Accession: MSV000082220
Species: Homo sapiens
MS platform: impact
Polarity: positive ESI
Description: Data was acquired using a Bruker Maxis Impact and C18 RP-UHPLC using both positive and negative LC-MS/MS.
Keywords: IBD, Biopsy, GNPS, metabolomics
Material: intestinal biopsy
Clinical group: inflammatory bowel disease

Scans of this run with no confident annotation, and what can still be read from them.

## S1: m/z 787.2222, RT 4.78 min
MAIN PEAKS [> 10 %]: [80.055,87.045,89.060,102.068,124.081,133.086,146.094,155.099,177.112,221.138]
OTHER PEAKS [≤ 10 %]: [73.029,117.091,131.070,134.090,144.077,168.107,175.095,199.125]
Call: Fragments with one fitting formula: 117.091 C6H13O2+, 87.045 C4H7O2+. No confident formula. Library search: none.

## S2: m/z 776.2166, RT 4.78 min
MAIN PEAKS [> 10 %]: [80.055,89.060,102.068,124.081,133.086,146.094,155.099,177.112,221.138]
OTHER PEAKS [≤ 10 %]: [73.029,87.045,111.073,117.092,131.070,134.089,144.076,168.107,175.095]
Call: Fragments with one fitting formula: 117.092 C6H13O2+. No confident formula. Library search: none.

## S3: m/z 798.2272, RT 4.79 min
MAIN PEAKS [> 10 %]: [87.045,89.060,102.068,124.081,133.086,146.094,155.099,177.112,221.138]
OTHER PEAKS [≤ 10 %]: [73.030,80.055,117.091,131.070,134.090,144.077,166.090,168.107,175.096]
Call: Fragments with one fitting formula: 117.091 C6H13O2+. No confident formula. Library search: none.

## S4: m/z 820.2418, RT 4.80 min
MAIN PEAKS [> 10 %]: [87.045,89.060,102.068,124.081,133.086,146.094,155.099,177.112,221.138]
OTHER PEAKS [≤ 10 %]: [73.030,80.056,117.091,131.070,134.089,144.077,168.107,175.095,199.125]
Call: Fragments with one fitting formula: 117.091 C6H13O2+, 87.045 C4H7O2+. No confident formula. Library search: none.

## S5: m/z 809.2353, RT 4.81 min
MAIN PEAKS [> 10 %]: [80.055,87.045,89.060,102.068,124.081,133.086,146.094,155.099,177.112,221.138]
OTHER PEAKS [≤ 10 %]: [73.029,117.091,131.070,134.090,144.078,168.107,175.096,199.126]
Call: Fragments with one fitting formula: 117.091 C6H13O2+. No confident formula. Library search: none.

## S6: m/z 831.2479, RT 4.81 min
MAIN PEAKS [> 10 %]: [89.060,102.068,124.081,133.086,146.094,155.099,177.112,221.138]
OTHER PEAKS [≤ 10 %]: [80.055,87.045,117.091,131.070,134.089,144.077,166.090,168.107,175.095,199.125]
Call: Fragments with one fitting formula: 117.091 C6H13O2+, 89.060 C4H9O2+. Commonly read as 89.060 (polyethylene glycol unit), though other structures fit. No confident formula. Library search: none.

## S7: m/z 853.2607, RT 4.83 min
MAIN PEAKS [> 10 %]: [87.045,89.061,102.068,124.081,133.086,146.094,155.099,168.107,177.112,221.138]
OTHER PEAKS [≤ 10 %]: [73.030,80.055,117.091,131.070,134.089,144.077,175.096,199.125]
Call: Fragments with one fitting formula: 117.091 C6H13O2+, 87.045 C4H7O2+. No confident formula. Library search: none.

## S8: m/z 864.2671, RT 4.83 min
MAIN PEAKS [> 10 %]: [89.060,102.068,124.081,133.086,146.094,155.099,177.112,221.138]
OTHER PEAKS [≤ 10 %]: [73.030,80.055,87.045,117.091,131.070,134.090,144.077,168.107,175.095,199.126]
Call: Fragments with one fitting formula: 117.091 C6H13O2+, 87.045 C4H7O2+. No confident formula. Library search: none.

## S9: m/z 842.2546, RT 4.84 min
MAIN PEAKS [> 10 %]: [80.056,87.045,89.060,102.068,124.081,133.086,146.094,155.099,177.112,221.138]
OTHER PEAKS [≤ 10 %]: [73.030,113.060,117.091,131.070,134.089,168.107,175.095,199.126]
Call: Fragments with one fitting formula: 117.091 C6H13O2+, 113.060 C6H9O2+, 89.060 C4H9O2+. Commonly read as 89.060 (polyethylene glycol unit), though other structures fit. No confident formula. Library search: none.

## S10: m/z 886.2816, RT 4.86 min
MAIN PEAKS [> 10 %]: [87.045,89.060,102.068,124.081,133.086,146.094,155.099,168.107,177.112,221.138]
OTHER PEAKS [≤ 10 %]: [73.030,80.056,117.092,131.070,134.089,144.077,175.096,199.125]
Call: Fragments with one fitting formula: 117.092 C6H13O2+, 87.045 C4H7O2+. No confident formula. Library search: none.

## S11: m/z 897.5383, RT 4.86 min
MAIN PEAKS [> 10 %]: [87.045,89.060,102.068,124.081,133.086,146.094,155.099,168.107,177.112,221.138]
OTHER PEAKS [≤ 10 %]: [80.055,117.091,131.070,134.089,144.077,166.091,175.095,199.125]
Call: Fragments with one fitting formula: 117.091 C6H13O2+, 89.060 C4H9O2+. Commonly read as 89.060 (polyethylene glycol unit), though other structures fit. No confident formula. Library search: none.

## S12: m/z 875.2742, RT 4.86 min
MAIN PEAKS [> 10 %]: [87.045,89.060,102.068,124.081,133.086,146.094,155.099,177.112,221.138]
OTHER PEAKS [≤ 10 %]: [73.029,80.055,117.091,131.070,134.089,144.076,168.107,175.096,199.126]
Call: Fragments with one fitting formula: 117.091 C6H13O2+. No confident formula. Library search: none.

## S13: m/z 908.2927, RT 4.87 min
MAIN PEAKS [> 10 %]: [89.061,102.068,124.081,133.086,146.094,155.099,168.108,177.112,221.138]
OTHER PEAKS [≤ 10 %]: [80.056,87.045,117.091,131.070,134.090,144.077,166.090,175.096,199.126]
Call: Fragments with one fitting formula: 117.091 C6H13O2+. No confident formula. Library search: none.

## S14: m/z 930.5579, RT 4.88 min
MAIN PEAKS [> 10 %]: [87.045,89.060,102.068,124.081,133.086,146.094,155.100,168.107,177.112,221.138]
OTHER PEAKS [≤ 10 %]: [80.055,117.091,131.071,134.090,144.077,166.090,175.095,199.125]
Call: Fragments with one fitting formula: 117.091 C6H13O2+. No confident formula. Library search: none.

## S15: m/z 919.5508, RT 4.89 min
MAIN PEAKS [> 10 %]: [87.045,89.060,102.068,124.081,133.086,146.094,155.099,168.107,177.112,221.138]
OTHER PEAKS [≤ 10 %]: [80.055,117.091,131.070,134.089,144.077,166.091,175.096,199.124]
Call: Fragments with one fitting formula: 117.091 C6H13O2+. No confident formula. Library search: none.

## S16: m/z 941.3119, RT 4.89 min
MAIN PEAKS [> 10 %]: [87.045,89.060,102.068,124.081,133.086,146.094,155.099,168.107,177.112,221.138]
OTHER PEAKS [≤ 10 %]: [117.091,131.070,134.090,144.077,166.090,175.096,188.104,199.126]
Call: Fragments with one fitting formula: 117.091 C6H13O2+. No confident formula. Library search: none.

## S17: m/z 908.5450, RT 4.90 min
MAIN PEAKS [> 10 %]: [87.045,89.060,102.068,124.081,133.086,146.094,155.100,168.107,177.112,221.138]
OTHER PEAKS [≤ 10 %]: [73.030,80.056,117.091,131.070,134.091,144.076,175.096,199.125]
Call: Fragments with one fitting formula: 117.091 C6H13O2+. No confident formula. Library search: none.

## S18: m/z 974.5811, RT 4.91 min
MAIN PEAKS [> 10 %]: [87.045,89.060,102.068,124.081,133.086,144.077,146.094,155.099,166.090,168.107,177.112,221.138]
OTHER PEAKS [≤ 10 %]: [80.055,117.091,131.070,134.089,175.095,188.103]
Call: Fragments with one fitting formula: 117.091 C6H13O2+, 89.060 C4H9O2+. Commonly read as 89.060 (polyethylene glycol unit), though other structures fit. No confident formula. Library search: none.

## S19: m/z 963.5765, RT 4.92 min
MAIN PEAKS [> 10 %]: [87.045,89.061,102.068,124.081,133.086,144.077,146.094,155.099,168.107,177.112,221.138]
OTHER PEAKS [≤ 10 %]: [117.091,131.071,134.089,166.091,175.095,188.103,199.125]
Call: Fragments with one fitting formula: 117.091 C6H13O2+. No confident formula. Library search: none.

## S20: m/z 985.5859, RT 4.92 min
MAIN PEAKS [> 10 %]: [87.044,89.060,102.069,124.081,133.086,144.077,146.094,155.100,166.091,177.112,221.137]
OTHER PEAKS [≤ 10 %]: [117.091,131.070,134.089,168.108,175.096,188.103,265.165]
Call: Fragments with one fitting formula: 117.091 C6H13O2+, 87.044 C4H7O2+. No confident formula. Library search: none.

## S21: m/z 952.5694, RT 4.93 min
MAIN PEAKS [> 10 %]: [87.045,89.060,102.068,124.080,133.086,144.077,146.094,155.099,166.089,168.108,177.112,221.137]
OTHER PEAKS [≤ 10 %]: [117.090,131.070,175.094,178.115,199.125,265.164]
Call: Fragments with one fitting formula: 89.060 C4H9O2+. Commonly read as 89.060 (polyethylene glycol unit), though other structures fit. No confident formula. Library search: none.

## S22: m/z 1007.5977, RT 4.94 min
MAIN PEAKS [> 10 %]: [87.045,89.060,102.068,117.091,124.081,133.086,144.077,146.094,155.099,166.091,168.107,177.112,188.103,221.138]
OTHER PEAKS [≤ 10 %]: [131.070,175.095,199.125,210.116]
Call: Fragments with one fitting formula: 117.091 C6H13O2+, 89.060 C4H9O2+, 87.045 C4H7O2+. Commonly read as 89.060 (polyethylene glycol unit), though other structures fit. No confident formula. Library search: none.

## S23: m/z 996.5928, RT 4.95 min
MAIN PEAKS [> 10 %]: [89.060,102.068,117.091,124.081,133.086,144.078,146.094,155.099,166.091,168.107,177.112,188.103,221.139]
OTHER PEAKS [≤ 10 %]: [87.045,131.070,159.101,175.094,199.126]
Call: Fragments with one fitting formula: 117.091 C6H13O2+. No confident formula. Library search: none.

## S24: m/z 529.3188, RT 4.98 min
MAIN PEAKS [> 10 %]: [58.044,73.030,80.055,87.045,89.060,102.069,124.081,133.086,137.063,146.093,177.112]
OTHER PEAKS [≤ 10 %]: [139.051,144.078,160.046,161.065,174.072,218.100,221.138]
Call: Fragments with one fitting formula: 89.060 C4H9O2+. Commonly read as 89.060 (polyethylene glycol unit), though other structures fit. No confident formula. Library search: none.

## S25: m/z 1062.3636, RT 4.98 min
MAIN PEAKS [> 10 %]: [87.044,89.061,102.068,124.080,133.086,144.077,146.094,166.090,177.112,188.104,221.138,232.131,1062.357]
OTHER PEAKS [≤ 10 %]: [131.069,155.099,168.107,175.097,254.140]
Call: Fragments with one fitting formula: 87.044 C4H7O2+. No confident formula. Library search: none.
